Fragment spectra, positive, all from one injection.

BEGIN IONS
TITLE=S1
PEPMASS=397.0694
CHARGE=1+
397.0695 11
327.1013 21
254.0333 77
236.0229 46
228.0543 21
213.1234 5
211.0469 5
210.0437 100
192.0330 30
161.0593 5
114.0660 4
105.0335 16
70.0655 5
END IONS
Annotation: Candidate ion formulas, none certain: C16H17N2O8S+ (85% of fragment height). If right, neutral C16H16N2O8S, [M+H]+. If C16H17N2O8S+: peaks explained: 254.0333 C7H12NO7S+, 236.0229 C7H10NO6S+, 210.0437 C6H12NO5S+, 192.0330 C6H10NO4S+, 161.0593 C10H9O2+, 105.0335 C7H5O+, 70.0655 C4H8N+. Eluted at 1.3 min.

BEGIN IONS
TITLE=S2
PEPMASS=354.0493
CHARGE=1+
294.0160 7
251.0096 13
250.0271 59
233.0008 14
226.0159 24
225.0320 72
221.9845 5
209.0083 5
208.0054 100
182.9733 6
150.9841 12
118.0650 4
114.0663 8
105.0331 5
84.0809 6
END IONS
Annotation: Fragments with one fitting formula: 114.0663 C4H8N3O+, 84.0809 C5H10N+. Candidate ion formulas, none certain: C12H12N5O6S+ (86% of fragment height). Eluted at 1.3 min.

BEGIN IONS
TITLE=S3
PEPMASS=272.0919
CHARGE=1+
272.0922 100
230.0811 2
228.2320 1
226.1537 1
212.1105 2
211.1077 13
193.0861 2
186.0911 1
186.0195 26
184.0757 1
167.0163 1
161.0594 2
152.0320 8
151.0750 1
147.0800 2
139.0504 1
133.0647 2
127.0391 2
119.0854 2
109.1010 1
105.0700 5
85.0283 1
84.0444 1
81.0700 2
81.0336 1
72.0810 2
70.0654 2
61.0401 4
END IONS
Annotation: C10H19NNaO4S+; most likely C10H19NO4S as [M+Na]+. No structure assigned. Class: Carboxylic acids and derivatives. Estimated probability 0.89. Eluted at 1.3 min.
Possible structures for C10H19NO4S [M+Na]+ (probability): N-acetylfelinine*, CC(=O)NC(CSC(C)(C)CCO)C(=O)O, p=38%; none of these, p=62%
Peaks: 70.0654: C4H8N+; 72.0810: C4H10N+; 81.0336: C5H5O+ (C5H14NNaO3S lost); 81.0700: C6H9+ (C4H10NNaO4S lost); 84.0444: C4H6NO+ (C6H13NaO3S lost); 85.0283: C4H5O2+ (C6H14NNaO2S lost); 105.0700: C8H9+ (C2H10NNaO4S lost); 109.1010: C8H13+ (C2H6NNaO4S lost); 119.0854: C9H11+ (CH8NNaO4S lost); 127.0391: C6H7O3+ (C4H12NNaOS lost); 133.0647: C9H9O+ (CH10NNaO3S lost); 147.0800: C10H11O+ (H8NNaO3S lost); 151.0750: C9H11O2+ (CH8NNaO2S lost); 152.0320: C5H7NNaO3+ (C5H12OS lost); 167.0163: C8H7O2S+ (C2H12NNaO2 lost); 184.0757: C7H15NNaOS+ (C3H4O3 lost); 186.0195: C5H9NNaO3S+ (C5H10O lost); 230.0811: C8H17NNaO3S+ (C2H2O lost); 272.0922: C10H19NNaO4S+ (precursor)

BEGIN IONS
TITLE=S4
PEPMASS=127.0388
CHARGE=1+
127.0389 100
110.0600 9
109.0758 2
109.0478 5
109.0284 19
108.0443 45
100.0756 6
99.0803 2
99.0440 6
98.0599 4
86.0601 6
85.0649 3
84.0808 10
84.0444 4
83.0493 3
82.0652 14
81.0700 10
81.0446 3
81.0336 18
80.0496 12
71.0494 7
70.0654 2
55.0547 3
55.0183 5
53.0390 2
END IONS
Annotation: Neutral losses: H2O to 109.0284, CO to 99.0440, CH2O2 to 81.0336. Fragments with one fitting formula: 109.0284 C6H5O2+, 99.0440 C5H7O2+, 83.0493 C5H7O+, 81.0446 C4H5N2+, 81.0336 C5H5O+, 71.0494 C4H7O+, 55.0547 C4H7+, 55.0183 C3H3O+. Eluted at 1.3 min.

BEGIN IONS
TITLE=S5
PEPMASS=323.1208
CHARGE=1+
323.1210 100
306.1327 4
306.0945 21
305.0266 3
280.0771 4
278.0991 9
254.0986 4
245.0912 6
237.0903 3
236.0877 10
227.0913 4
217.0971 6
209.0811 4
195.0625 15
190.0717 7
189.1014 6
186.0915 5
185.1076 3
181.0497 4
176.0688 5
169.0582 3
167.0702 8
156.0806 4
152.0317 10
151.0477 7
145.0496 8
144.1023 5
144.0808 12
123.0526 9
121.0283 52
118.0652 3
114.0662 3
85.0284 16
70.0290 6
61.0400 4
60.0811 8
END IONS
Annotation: C13H20N2NaO6+; most likely C13H20N2O6 as [M+Na]+. No structure assigned. Class: Carboxylic acids and derivatives. This scan alone may not settle the call. Estimated probability 0.86. Eluted at 1.3 min.
Peaks: 60.0811: C3H10N+; 70.0290: C3H4NO+; 85.0284: C4H5O2+; 118.0652: C8H8N+; 121.0283: C7H5O2+; 123.0526: C4H8N2NaO+; 144.0808: C10H10N+ (C3H10NNaO6 lost); 144.1023: C7H14NO2+ (C6H6NNaO4 lost); 145.0496: C6H9O4+ (C7H11N2NaO2 lost); 151.0477: C5H8N2NaO2+ (C8H12O4 lost); 152.0317: C5H7NNaO3+ (C8H13NO3 lost); 156.0806: C11H10N+ (C2H10NNaO6 lost); 167.0702: C9H11O3+ (C4H9N2NaO3 lost); 169.0582: C5H10N2NaO3+ (C8H10O3 lost); 176.0688: C8H11NNaO2+ (C5H9NO4 lost); 181.0497: C9H9O4+ (C4H11N2NaO2 lost); 185.1076: C12H13N2+ (CH7NaO6 lost); 186.0915: C12H12NO+ (CH8NNaO5 lost); 189.1014: C11H13N2O+ (C2H7NaO5 lost); 190.0717: C7H12NO5+ (C6H8NNaO lost); 195.0625: C8H12NaO4+ (C5H8N2O2 lost); 209.0811: C11H13O4+ (C2H7N2NaO2 lost); 217.0971: C12H13N2O2+ (CH7NaO4 lost); 227.0913: C11H15O5+ (C2H5N2NaO lost); 245.0912: C13H13N2O3+ (H7NaO3 lost); 278.0991: C12H17NNaO5+ (CH3NO lost); 306.0945: C13H17NNaO6+ (NH3 lost); 323.1210: C13H20N2NaO6+ (precursor)

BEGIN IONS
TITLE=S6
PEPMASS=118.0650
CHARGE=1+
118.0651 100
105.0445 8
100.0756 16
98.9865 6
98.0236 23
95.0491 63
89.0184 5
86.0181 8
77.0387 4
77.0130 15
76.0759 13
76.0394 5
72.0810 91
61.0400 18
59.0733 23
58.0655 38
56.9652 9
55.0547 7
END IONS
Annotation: Ion formula probably C8H8N+. Eluted at 1.3 min.

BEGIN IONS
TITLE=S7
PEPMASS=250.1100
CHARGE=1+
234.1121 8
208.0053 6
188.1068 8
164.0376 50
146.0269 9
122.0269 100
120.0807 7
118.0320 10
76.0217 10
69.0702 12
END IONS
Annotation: C10H20NO4S+; most likely C10H19NO4S as [M+H]+. No structure assigned. Class: Carboxylic acids and derivatives. Estimated probability 0.73. Eluted at 1.3 min.
Possible structures for C10H19NO4S [M+H]+ (probability): N-acetylfelinine*, CC(=O)NC(CSC(C)(C)CCO)C(=O)O, p=18%; none of these, p=82%
Peaks: 69.0702: C5H9+ (C5H11NO4S lost); 76.0217: C2H6NS+ (C8H14O4 lost); 118.0320: C4H8NOS+ (C6H12O3 lost); 120.0807: C8H10N+ (C2H10O4S lost); 122.0269: C3H8NO2S+ (C7H12O2 lost); 146.0269: C5H8NO2S+ (C5H12O2 lost); 164.0376: C5H10NO3S+ (C5H10O lost)

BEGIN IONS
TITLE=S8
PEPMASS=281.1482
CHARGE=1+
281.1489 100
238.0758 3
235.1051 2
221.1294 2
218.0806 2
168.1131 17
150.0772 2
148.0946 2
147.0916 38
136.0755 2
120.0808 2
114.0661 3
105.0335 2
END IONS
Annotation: Fragments with one fitting formula: 147.0916 C9H11N2+, 136.0755 C8H10NO+, 120.0808 C8H10N+, 114.0661 C4H8N3O+. Eluted at 1.3 min.

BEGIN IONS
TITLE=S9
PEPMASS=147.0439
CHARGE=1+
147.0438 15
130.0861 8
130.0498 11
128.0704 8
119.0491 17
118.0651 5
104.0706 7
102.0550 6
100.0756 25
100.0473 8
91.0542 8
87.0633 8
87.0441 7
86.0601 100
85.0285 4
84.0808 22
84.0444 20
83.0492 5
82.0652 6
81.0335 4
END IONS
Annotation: Neutral losses: CO to 119.0491. Fragments with one fitting formula: 100.0756 C5H10NO+, 91.0542 C7H7+, 86.0601 C4H8NO+, 84.0808 C5H10N+, 84.0444 C4H6NO+, 82.0652 C5H8N+. Eluted at 1.3 min.

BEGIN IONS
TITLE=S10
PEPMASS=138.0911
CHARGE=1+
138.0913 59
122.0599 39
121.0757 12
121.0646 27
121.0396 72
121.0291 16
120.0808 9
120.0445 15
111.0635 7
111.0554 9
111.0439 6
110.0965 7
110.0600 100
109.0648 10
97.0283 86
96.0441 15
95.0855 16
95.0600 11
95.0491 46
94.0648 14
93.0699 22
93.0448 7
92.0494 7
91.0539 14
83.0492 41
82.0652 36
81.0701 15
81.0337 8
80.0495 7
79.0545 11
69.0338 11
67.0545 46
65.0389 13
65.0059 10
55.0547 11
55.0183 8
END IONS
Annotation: C8H12NO+; most likely C8H11NO as [M+H]+. No structure assigned. Estimated probability 0.79. Eluted at 1.4 min.
Peaks: 55.0183: C3H3O+ (C5H9N lost); 55.0547: C4H7+ (C4H5NO lost); 65.0389: C5H5+ (C3H7NO lost); 67.0545: C5H7+ (C3H5NO lost); 69.0338: C4H5O+ (C4H7N lost); 79.0545: C6H7+ (C2H5NO lost); 80.0495: C5H6N+ (C3H6O lost); 81.0337: C5H5O+ (C3H7N lost); 81.0701: C6H9+ (C2H3NO lost); 82.0652: C5H8N+ (C3H4O lost); 83.0492: C5H7O+ (C3H5N lost); 91.0539: C7H7+ (CH5NO lost); 92.0494: C6H6N+ (C2H6O lost); 93.0699: C7H9+ (CH3NO lost); 94.0648: C6H8N+ (C2H4O lost); 95.0491: C6H7O+ (C2H5N lost); 95.0855: C7H11+ (HNCO lost); 96.0441: C5H6NO+ (C3H6 lost); 109.0648: C7H9O+ (CH3N lost); 110.0600: C6H8NO+ (C2H4 lost); 110.0965: C7H12N+ (CO lost); 120.0808: C8H10N+ (H2O lost); 121.0646: C8H9O+ (NH3 lost); 122.0599: C7H8NO+ (CH4 lost); 138.0913: C8H12NO+ (precursor)

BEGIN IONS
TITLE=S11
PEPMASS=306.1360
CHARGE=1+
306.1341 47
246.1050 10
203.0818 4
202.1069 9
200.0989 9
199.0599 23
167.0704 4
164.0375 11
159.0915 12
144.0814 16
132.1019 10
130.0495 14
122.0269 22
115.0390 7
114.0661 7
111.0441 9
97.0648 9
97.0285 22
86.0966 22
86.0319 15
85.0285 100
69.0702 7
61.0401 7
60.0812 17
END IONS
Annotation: Ion formula probably C13H24NO5S+. The call may need more than this one scan. Estimated probability 0.55. Eluted at 1.4 min.
Peaks: 60.0812: C3H10N+; 69.0702: C5H9+; 85.0285: C4H5O2+; 86.0966: C5H12N+; 97.0285: C5H5O2+; 97.0648: C6H9O+; 111.0441: C6H7O2+ (C7H17NO3S lost); 115.0390: C5H7O3+ (C8H17NO2S lost); 122.0269: C3H8NO2S+ (C10H16O3 lost); 130.0495: C5H8NO3+ (C8H16O2S lost); 132.1019: C6H14NO2+ (C7H10O3S lost); 144.0814: C10H10N+ (C3H14O5S lost); 164.0375: C5H10NO3S+ (C8H14O2 lost); 167.0704: C9H11O3+ (C4H13NO2S lost); 199.0599: C9H11O5+ (C4H13NS lost); 202.1069: C9H16NO4+ (C4H8OS lost); 306.1341: C13H24NO5S+ (precursor)

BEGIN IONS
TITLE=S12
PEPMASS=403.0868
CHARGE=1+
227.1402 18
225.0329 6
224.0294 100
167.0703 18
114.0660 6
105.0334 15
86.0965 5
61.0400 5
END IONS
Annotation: Fragments with one fitting formula: 167.0703 C9H11O3+, 114.0660 C4H8N3O+. Eluted at 1.4 min.

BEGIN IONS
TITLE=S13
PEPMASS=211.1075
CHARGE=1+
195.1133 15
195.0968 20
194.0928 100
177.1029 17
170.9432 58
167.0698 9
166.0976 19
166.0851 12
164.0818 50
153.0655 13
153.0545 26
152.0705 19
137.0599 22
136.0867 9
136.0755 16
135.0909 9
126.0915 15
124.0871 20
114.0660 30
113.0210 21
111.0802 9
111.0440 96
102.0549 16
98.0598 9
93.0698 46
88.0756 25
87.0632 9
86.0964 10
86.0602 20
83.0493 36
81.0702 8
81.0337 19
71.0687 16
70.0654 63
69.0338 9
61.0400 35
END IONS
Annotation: Ion formula probably C10H15N2O3+. Estimated probability 0.68. Eluted at 1.4 min.
Possible structures for C10H14N2O3 [M+H]+ (probability): Aprobarbital, C=CCC1(C(C)C)C(=O)NC(=O)NC1=O, p=35%; none of these, p=65%
Peaks: 69.0338: C4H5O+ (C6H10N2O2 lost); 70.0654: C4H8N+ (C6H7NO3 lost); 81.0337: C5H5O+ (C5H10N2O2 lost); 81.0702: C6H9+ (C4H6N2O3 lost); 83.0493: C5H7O+ (C5H8N2O2 lost); 86.0602: C4H8NO+ (C6H7NO2 lost); 86.0964: C5H12N+ (C5H3NO3 lost); 88.0756: C4H10NO+ (C6H5NO2 lost); 93.0698: C7H9+ (C3H6N2O3 lost); 98.0598: C5H8NO+ (C5H7NO2 lost); 102.0549: C4H8NO2+ (C6H7NO lost); 111.0440: C6H7O2+ (C4H8N2O lost); 111.0802: C7H11O+ (C3H4N2O2 lost); 126.0915: C7H12NO+ (C3H3NO2 lost); 135.0909: C8H11N2+ (C2H4O3 lost); 136.0755: C8H10NO+ (C2H5NO2 lost); 137.0599: C8H9O2+ (C2H6N2O lost); 152.0705: C8H10NO2+ (C2H5NO lost); 153.0545: C8H9O3+ (C2H6N2 lost); 153.0655: C7H9N2O2+ (C3H6O lost); 167.0698: C9H11O3+ (CH4N2 lost)

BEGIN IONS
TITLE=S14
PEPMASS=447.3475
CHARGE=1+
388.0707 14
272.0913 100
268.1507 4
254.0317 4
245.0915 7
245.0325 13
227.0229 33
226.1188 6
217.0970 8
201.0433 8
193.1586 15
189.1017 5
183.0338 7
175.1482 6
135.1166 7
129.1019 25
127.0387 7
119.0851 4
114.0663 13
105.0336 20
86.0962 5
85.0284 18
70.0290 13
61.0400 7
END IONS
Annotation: Fragments with one fitting formula: 135.1166 C10H15+, 129.1019 C6H13N2O+, 127.0387 C6H7O3+, 114.0663 C4H8N3O+, 85.0284 C4H5O2+, 70.0290 C3H4NO+. Eluted at 1.4 min.

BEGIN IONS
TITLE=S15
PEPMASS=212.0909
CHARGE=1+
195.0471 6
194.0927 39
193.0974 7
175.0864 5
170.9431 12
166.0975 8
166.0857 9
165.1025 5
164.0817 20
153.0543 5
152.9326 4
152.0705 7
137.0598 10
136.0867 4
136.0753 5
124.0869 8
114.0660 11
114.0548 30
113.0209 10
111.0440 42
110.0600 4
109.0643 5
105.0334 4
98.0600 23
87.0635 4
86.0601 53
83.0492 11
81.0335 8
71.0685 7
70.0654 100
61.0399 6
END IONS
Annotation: Ion formula probably C10H14NO4+. This ion alone may not settle the call. Estimated probability 0.72. Eluted at 1.4 min.
Peaks: 70.0654: C4H8N+ (C6H6O4 lost); 81.0335: C5H5O+ (C5H9NO3 lost); 83.0492: C5H7O+ (C5H7NO3 lost); 86.0601: C4H8NO+ (C6H6O3 lost); 98.0600: C5H8NO+ (C5H6O3 lost); 105.0334: C7H5O+ (C3H9NO3 lost); 109.0643: C7H9O+ (C3H5NO3 lost); 110.0600: C6H8NO+ (C4H6O3 lost); 111.0440: C6H7O2+ (C4H7NO2 lost); 114.0548: C5H8NO2+ (C5H6O2 lost); 136.0753: C8H10NO+ (C2H4O3 lost); 137.0598: C8H9O2+ (C2H5NO2 lost); 152.0705: C8H10NO2+ (C2H4O2 lost); 153.0543: C8H9O3+ (C2H5NO lost); 166.0857: C9H12NO2+ (CH2O2 lost)

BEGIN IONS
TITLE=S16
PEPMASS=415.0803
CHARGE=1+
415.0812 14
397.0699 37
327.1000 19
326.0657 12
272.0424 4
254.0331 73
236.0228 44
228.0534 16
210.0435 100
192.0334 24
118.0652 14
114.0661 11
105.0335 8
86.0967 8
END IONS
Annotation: Neutral losses: H2O to 397.0699. Fragments with one fitting formula: 118.0652 C8H8N+, 114.0661 C4H8N3O+, 86.0967 C5H12N+. Candidate ion formulas, none certain: C19H16ClN4O5+ (93% of fragment height). Eluted at 1.4 min.

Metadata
Organism or sample type: Homo sapiens
Mass spectrometer: Q Exactive
Preparation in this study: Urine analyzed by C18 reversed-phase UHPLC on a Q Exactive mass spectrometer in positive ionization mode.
This injection: material: urine; clinical group: healthy; method: C18 RP-UHPLC positive mode, Q Exactive
Dataset: SEED Grants - - Urine
Keywords: GNPS, Urine, SEED Grants, Metabolomics
MassIVE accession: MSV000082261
